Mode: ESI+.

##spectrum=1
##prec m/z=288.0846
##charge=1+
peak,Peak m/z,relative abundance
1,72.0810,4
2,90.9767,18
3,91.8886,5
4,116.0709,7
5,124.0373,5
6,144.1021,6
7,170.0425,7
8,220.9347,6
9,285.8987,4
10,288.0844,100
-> Composition C13H15NNaO5+; not identified further. This ion alone may not settle the call. RT 149 s.

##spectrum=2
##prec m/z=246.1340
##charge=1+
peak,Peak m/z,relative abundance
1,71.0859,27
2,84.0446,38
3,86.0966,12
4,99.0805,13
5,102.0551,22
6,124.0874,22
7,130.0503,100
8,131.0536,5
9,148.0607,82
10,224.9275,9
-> [M+H]+ of C11H19NO5; best candidate, uncertain: Glu-C6:0, CCCCCC(=O)NC(CCC(=O)O)C(=O)O. Estimated probability 0.50. RT 163 s.
Chance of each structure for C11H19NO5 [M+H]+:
Glu-C6:0, CCCCCC(=O)NC(CCC(=O)O)C(=O)O 50%
2-(3-methylpentanoylamino)pentanedioic acid, CCC(C)CC(=O)NC(CCC(=O)O)C(=O)O 4%
not listed 46%
Peak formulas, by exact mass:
m/z 71.0859 C5H11+
m/z 84.0446 C4H6NO+
m/z 86.0966 C5H12N+
m/z 99.0805 C6H11O+
m/z 102.0551 C4H8NO2+
m/z 130.0503 C5H8NO3+
m/z 148.0607 C5H10NO4+

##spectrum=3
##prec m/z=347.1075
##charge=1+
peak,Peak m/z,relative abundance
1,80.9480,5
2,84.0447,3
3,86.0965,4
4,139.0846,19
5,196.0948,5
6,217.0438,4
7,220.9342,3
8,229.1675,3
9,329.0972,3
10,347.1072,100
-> Losses from the precursor: H2O to 329.0972. Low-mass fragments fit 86.0965 C5H12N+, 84.0447 C4H6NO+. Possible markers: 86.0965 (leucine or isoleucine immonium). Tentative formulas, best first: C12H24N2NaO4S2+, score 0.11. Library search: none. RT 169 s.

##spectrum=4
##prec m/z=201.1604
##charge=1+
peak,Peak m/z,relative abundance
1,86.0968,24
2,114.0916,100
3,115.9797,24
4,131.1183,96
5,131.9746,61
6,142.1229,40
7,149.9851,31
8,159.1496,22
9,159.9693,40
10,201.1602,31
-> Ion C10H21N2O2+, likely [M+H]+ of C10H20N2O2; structure open. This scan alone may not settle the call. Estimated probability 0.86. RT 90 s.
Peak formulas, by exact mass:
m/z 86.0968 C5H12N+
m/z 114.0916 C6H12NO+
m/z 131.1183 C6H15N2O+
m/z 142.1229 C8H16NO+
m/z 159.1496 C8H19N2O+
m/z 201.1602 precursor

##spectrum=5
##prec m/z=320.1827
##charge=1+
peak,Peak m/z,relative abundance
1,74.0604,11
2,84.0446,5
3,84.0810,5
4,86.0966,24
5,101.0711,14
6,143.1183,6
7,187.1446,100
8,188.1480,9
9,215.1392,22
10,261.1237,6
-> Ion C13H26N3O6+, likely [M+H]+ of C13H25N3O6; structure open. Likely class: Polypeptides. Estimated probability 0.99. RT 24 s.
Chance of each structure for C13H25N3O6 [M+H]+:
Thr-Leu-Ser, CC(C)CC(NC(=O)C(N)C(C)O)C(=O)NC(CO)C(=O)O 6%
Thr-Ile-Ser, CCC(C)C(NC(=O)C(N)C(C)O)C(=O)NC(CO)C(=O)O 4%
not listed 90%
Peak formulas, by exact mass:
m/z 74.0604 C3H8NO+
m/z 84.0446 C4H6NO+
m/z 84.0810 C5H10N+
m/z 86.0966 C5H12N+
m/z 101.0711 C4H9N2O+
m/z 143.1183 C7H15N2O+
m/z 187.1446 C9H19N2O2+
m/z 215.1392 C10H19N2O3+

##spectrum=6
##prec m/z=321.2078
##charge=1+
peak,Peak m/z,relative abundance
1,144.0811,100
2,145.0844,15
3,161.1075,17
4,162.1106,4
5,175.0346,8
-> Low-mass fragments fit 161.1075 C10H13N2+, 144.0811 C10H10N+. Tentative formulas, best first: C20H25N4+, score 0.23. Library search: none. RT 83 s.

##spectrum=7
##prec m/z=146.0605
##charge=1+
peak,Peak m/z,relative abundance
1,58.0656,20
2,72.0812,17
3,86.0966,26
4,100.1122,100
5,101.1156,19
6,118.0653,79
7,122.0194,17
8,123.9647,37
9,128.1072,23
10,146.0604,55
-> Ion formula probably C9H8NO+. Much of the strong signal is not assigned to this ion. RT 184 s.

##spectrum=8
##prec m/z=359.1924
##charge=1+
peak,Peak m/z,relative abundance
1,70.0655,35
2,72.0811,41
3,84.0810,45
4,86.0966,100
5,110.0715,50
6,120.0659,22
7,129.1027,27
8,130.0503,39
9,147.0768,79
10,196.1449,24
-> Low-mass fragments fit 147.0768 C5H11N2O3+, 130.0503 C5H8NO3+, 129.1027 C6H13N2O+, 120.0659 C4H10NO3+, 110.0715 C5H8N3+, 86.0966 C5H12N+, 84.0810 C5H10N+, 72.0811 C4H10N+, 70.0655 C4H8N+. Possible markers: 110.0715 (histidine immonium), 86.0966 (leucine or isoleucine immonium), 84.0810 (lysine or pipecolate immonium). Tentative formulas, best first: C15H27N4O6+, score 0.22. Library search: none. RT 30 s.

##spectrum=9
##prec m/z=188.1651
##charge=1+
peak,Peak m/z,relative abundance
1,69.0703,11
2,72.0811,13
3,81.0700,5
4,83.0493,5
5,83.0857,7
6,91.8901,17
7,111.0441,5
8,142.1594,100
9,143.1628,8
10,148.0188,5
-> Ion C10H22NO2+, likely [M+H]+ of C10H21NO2; structure open. This scan alone may not settle the call. Estimated probability 0.88. RT 190 s.
Chance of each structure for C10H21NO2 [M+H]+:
2-Aminodecanoic acid, CCCCCCCCC(N)C(=O)O 30%
2-amino-8-methylnonanoic acid, CC(C)CCCCCC(N)C(=O)O 3%
not listed 67%
Peak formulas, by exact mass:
m/z 69.0703 C5H9+
m/z 72.0811 C4H10N+
m/z 81.0700 C6H9+
m/z 83.0493 C5H7O+
m/z 83.0857 C6H11+
m/z 142.1594 C9H20N+

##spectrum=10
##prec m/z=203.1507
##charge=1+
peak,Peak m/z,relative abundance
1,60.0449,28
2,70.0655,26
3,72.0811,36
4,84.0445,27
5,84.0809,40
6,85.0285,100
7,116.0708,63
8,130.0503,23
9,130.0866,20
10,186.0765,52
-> Ion C8H19N4O2+, likely [M+H]+ of C8H18N4O2; structure open. Estimated probability 0.78. RT 15 s.
Peak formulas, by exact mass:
m/z 60.0449 C2H6NO+
m/z 70.0655 C4H8N+
m/z 72.0811 C4H10N+
m/z 84.0445 C4H6NO+
m/z 84.0809 C5H10N+
m/z 85.0285 C4H5O2+
m/z 116.0708 C5H10NO2+
m/z 130.0866 C6H12NO2+

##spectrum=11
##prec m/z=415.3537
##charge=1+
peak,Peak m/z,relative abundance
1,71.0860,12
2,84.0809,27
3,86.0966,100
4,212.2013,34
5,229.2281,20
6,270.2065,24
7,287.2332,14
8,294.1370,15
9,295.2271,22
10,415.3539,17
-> Ion formula probably C23H47N2O4+. Estimated probability 0.54. RT 193 s.
Peak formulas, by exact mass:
m/z 71.0860 C5H11+
m/z 84.0809 C5H10N+
m/z 86.0966 C5H12N+
m/z 212.2013 C13H26NO+
m/z 229.2281 C13H29N2O+
m/z 270.2065 C15H28NO3+
m/z 287.2332 C15H31N2O3+
m/z 415.3539 precursor

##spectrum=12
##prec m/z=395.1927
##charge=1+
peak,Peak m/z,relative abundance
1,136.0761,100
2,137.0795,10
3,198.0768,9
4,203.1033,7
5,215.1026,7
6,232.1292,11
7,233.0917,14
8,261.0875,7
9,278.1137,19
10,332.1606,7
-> Likely Tyr-Asn-Val, CC(C)C(NC(=O)C(CC(N)=O)NC(=O)C(N)Cc1ccc(O)cc1)C(=O)O or a close isomer (C18H26N4O6, [M+H]+). Estimated probability 0.78. RT 117 s.
Chance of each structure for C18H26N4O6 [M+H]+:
Tyr-Asn-Val, CC(C)C(NC(=O)C(CC(N)=O)NC(=O)C(N)Cc1ccc(O)cc1)C(=O)O 78%
not listed 22%
Peak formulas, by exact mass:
m/z 136.0761 C8H10NO+
m/z 198.0768 C9H12NO4+
m/z 203.1033 C8H15N2O4+
m/z 215.1026 C9H15N2O4+
m/z 232.1292 C9H18N3O4+
m/z 233.0917 C12H13N2O3+
m/z 261.0875 C13H13N2O4+
m/z 278.1137 C13H16N3O4+
m/z 332.1606 C17H22N3O4+

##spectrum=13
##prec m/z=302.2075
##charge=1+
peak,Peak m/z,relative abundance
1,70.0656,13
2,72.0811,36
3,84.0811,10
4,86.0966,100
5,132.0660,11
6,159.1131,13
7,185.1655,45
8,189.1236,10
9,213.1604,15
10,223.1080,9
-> [M+H]+ of C14H27N3O4; a weak lead is Ile-Val-Ala, CCC(C)C(N)C(=O)NC(C(=O)NC(C)C(=O)O)C(C)C or something close to it. Estimated probability 0.50. RT 43 s.
Chance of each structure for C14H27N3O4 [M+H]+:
Ile-Val-Ala, CCC(C)C(N)C(=O)NC(C(=O)NC(C)C(=O)O)C(C)C 23%
Val-Ile-Ala, CCC(C)C(NC(=O)C(N)C(C)C)C(=O)NC(C)C(=O)O 4%
Leu-Val-Ala, CC(C)CC(N)C(=O)NC(C(=O)NC(C)C(=O)O)C(C)C 3%
not listed 70%
Peak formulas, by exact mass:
m/z 70.0656 C4H8N+
m/z 72.0811 C4H10N+
m/z 84.0811 C5H10N+
m/z 86.0966 C5H12N+
m/z 132.0660 C5H10NO3+
m/z 159.1131 C7H15N2O2+
m/z 185.1655 C10H21N2O+
m/z 189.1236 C8H17N2O3+
m/z 213.1604 C11H21N2O2+

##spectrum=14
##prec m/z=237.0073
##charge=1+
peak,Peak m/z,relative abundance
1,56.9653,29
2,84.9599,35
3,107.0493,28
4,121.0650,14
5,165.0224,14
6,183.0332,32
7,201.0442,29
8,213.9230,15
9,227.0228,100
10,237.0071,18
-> Likely calcium adduct ion: CaC9H9O5+. Estimated probability 0.63. RT 112 s.

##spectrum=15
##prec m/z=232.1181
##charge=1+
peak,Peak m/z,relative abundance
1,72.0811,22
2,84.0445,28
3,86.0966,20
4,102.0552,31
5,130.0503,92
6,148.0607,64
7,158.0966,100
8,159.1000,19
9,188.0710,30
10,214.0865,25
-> Ion C10H18NO5+, likely [M+H]+ of C10H17NO5; structure open. Estimated probability 0.99. RT 122 s.
Chance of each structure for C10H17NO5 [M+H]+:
CC(C)CC(=O)NC(CCC(=O)O)C(=O)O 21%
Glu-C5:0, CCCCC(=O)NC(CCC(=O)O)C(=O)O (in silico) 5%
not listed 74%
Peak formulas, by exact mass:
m/z 72.0811 C4H10N+
m/z 84.0445 C4H6NO+
m/z 86.0966 C5H12N+
m/z 102.0552 C4H8NO2+
m/z 130.0503 C5H8NO3+
m/z 148.0607 C5H10NO4+

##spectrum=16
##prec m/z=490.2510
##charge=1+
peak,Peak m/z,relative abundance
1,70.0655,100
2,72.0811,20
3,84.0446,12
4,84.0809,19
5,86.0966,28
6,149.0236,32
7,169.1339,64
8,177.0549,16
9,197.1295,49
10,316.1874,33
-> Ion C20H36N5O9+, likely [M+H]+ of C20H35N5O9; structure open. Likely class: Polypeptides. Estimated probability 0.76. RT 30 s.
Peak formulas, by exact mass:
m/z 70.0655 C4H8N+
m/z 72.0811 C4H10N+
m/z 84.0446 C4H6NO+
m/z 84.0809 C5H10N+
m/z 86.0966 C5H12N+
m/z 149.0236 C8H5O3+
m/z 169.1339 C9H17N2O+
m/z 177.0549 C10H9O3+
m/z 197.1295 C10H17N2O2+
m/z 316.1874 C14H26N3O5+

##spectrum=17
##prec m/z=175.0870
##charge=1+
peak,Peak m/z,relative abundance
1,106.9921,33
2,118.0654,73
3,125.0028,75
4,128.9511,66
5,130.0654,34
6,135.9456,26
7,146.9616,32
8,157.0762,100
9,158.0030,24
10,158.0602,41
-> Ion C10H11N2O+, likely [M+H]+ of C10H10N2O; structure open. Much of the strong signal is not assigned to this ion. RT 55 s.

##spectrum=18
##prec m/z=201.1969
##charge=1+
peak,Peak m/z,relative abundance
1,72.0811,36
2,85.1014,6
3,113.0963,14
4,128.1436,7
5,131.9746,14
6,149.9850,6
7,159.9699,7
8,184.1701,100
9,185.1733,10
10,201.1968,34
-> Ion formula probably C11H25N2O+. This spectrum alone may not be enough to confirm it. Estimated probability 0.79. RT 155 s.
Chance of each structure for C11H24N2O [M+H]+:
N-(5-aminopentyl)-4-methylpentanamide, CC(C)CCC(=O)NCCCCCN (in silico) 9%
N-(5-aminopentyl)hexanamide, CCCCCC(=O)NCCCCCN (in silico) 3%
not listed 88%
Peak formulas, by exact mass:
m/z 72.0811 C4H10N+
m/z 85.1014 C6H13+
m/z 113.0963 C7H13O+
m/z 128.1436 C8H18N+
m/z 184.1701 C11H22NO+
m/z 201.1968 precursor

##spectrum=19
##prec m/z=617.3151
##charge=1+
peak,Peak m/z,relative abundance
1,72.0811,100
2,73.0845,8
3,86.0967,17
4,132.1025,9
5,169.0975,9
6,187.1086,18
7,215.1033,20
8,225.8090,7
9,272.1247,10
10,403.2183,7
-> Low-mass fragments fit 169.0975 C8H13N2O2+, 132.1025 C6H14NO2+, 86.0967 C5H12N+, 72.0811 C4H10N+. Possible markers: 86.0967 (leucine or isoleucine immonium). Tentative formulas, best first: C26H45N6O11+, score 0.09. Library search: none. RT 161 s.

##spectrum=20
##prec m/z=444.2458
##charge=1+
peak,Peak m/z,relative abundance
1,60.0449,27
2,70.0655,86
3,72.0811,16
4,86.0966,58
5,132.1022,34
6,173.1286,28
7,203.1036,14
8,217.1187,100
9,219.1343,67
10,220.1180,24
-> Ion formula probably C19H34N5O7+. Estimated probability 0.56. RT 33 s.
Peak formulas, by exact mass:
m/z 60.0449 C2H6NO+
m/z 70.0655 C4H8N+
m/z 72.0811 C4H10N+
m/z 86.0966 C5H12N+
m/z 132.1022 C6H14NO2+
m/z 173.1286 C8H17N2O2+
m/z 203.1036 C8H15N2O4+
m/z 217.1187 C9H17N2O4+
m/z 219.1343 C9H19N2O4+
m/z 220.1180 C9H18NO5+

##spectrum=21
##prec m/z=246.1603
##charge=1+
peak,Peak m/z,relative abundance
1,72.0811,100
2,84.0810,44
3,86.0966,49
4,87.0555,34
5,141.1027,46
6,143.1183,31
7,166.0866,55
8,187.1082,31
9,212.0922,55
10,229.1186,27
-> Ion formula probably C14H20N3O+. Estimated probability 0.84. RT 29 s.
Peak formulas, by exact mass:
m/z 72.0811 C4H10N+
m/z 84.0810 C5H10N+
m/z 86.0966 C5H12N+
m/z 87.0555 C3H7N2O+
m/z 141.1027 C7H13N2O+
m/z 143.1183 C7H15N2O+

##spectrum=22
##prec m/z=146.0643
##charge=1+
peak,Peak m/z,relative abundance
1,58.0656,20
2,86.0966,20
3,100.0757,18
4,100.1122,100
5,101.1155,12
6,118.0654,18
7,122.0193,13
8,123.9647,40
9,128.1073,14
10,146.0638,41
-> Low-mass fragments fit 100.0757 C5H10NO+, 86.0966 C5H12N+, 58.0656 C3H8N+. Possible markers: 86.0966 (leucine or isoleucine immonium). No formula scored well. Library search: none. RT 198 s.

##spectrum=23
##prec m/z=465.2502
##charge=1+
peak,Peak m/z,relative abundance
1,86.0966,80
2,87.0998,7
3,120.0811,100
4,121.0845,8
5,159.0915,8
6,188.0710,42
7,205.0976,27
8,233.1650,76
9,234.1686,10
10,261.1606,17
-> Ion C26H33N4O4+, likely [M+H]+ of C26H32N4O4; structure open. Estimated probability 0.99. RT 194 s.
Chance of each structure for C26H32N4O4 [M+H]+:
CCC(C)C(NC(=O)C(N)Cc1ccccc1)C(=O)NC(Cc1c[nH]c2ccccc12)C(=O)O 30%
CCC(C)C(N)C(=O)NC(Cc1ccccc1)C(=O)NC(Cc1c[nH]c2ccccc12)C(=O)O 5%
not listed 65%
Peak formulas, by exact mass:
m/z 86.0966 C5H12N+
m/z 120.0811 C8H10N+
m/z 159.0915 C10H11N2+
m/z 188.0710 C11H10NO2+
m/z 205.0976 C11H13N2O2+
m/z 233.1650 C14H21N2O+
m/z 261.1606 C15H21N2O2+

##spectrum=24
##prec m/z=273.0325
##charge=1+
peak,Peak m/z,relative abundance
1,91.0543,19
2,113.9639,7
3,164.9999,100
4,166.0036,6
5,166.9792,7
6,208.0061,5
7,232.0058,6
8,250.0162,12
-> Likely iron adduct ion: FeC12H13N2O2+. Estimated probability 0.80. RT 175 s.

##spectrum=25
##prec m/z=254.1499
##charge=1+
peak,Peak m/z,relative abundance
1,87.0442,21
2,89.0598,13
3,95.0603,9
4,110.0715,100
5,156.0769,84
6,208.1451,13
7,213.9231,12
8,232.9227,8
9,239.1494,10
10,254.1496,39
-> Likely 2-(hexanoylamino)-3-(1H-imidazol-5-yl)propanoic acid, CCCCCC(=O)NC(Cc1cnc[nH]1)C(=O)O or a close isomer (C12H19N3O3, [M+H]+). Estimated probability 0.87. RT 78 s.
Chance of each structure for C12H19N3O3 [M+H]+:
2-(hexanoylamino)-3-(1H-imidazol-5-yl)propanoic acid, CCCCCC(=O)NC(Cc1cnc[nH]1)C(=O)O 36%
His-C6:0, CCCCCC(=O)NC(Cc1ncc[nH]1)C(=O)O 4%
not listed 60%
Peak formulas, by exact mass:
m/z 87.0442 C4H7O2+
m/z 95.0603 C5H7N2+
m/z 110.0715 C5H8N3+
m/z 156.0769 C6H10N3O2+
m/z 208.1451 C11H18N3O+
m/z 254.1496 precursor

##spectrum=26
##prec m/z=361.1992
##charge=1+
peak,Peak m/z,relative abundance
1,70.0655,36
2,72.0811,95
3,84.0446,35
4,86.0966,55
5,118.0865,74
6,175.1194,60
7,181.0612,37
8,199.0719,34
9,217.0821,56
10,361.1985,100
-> Low-mass fragments fit 118.0865 C5H12NO2+, 86.0966 C5H12N+, 84.0446 C4H6NO+, 72.0811 C4H10N+, 70.0655 C4H8N+. Possible markers: 86.0966 (leucine or isoleucine immonium), 84.0446 (glutamate or glutamine fragment), 70.0655 (proline immonium). No formula scored well. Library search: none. RT 28 s.

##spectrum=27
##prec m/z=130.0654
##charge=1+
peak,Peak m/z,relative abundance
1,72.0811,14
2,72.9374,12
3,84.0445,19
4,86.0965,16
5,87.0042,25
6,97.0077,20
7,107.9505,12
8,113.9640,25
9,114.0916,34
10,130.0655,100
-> Ion formula probably C9H8N+. This ion alone may not settle the call. Much of the strong signal is not assigned to this ion. RT 63 s.

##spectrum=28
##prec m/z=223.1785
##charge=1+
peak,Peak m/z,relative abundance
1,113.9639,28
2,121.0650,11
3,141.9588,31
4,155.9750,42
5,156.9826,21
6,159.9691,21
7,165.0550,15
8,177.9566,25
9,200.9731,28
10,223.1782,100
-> Composition C11H24N2NaO+; not identified further. This ion alone may not settle the call. Much of the strong signal is not assigned to this ion. RT 133 s.

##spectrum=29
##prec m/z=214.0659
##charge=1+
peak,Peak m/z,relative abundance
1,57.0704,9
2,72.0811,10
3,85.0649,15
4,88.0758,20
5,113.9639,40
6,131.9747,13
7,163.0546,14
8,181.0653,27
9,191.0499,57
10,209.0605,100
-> Likely calcium adduct ion: CaC10H12N3+. Estimated probability 0.71. RT 156 s.

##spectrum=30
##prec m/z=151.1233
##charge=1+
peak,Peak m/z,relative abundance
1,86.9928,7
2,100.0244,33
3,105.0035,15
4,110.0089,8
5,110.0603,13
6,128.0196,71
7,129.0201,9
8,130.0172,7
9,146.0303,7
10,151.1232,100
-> Ion formula probably C9H15N2+. This spectrum alone may not be enough to confirm it. Much of the strong signal is not assigned to this ion. RT 41 s.

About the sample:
Organism: Homo sapiens
Instrument: Q Exactive
Preparation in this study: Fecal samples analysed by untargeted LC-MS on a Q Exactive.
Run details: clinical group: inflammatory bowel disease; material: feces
Data set: IBD Stool Samples Metabolomics
Accession: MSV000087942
